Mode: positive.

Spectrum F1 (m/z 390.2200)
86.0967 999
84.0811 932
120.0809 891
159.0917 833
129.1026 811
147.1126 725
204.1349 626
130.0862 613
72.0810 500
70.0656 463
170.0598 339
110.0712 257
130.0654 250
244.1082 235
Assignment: Small ions: 159.0917 C10H11N2+, 147.1126 C6H15N2O2+, 130.0654 C9H8N+, 120.0809 C8H10N+, 110.0712 C5H8N3+, 86.0967 C5H12N+, 84.0811 C5H10N+, 72.0810 C4H10N+, 70.0656 C4H8N+. Commonly read as 159.0917 (tryptophan immonium), 130.0654 (indole methylene), 120.0809 (phenylalanine immonium), though other structures fit. Observed at 109 s.

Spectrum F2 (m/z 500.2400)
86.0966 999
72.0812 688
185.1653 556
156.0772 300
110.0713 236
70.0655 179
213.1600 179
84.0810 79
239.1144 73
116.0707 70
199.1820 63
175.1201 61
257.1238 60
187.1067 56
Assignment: Small ions: 156.0772 C6H10N3O2+, 116.0707 C5H10NO2+, 110.0713 C5H8N3+, 86.0966 C5H12N+, 84.0810 C5H10N+, 72.0812 C4H10N+, 70.0655 C4H8N+. Commonly read as 110.0713 (histidine immonium), 86.0966 (leucine or isoleucine immonium), 70.0655 (proline immonium), though other structures fit. Observed at 91 s.

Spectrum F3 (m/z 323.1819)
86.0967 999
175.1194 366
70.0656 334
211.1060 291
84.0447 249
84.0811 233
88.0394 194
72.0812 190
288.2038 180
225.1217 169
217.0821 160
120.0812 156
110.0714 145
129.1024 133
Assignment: Small ions: 120.0812 C8H10N+, 110.0714 C5H8N3+, 88.0394 C3H6NO2+, 86.0967 C5H12N+, 84.0811 C5H10N+, 84.0447 C4H6NO+, 72.0812 C4H10N+, 70.0656 C4H8N+. Commonly read as 120.0812 (phenylalanine immonium), 86.0967 (leucine or isoleucine immonium), 84.0811 (lysine or pipecolate immonium), though other structures fit. Observed at 117 s.

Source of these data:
Sample origin: Mus musculus
Acquired on: Q Exactive
Sample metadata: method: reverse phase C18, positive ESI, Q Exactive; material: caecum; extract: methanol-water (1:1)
Dataset: ABX 3D Mouse Plates 1-16
Tags: 3DMouse
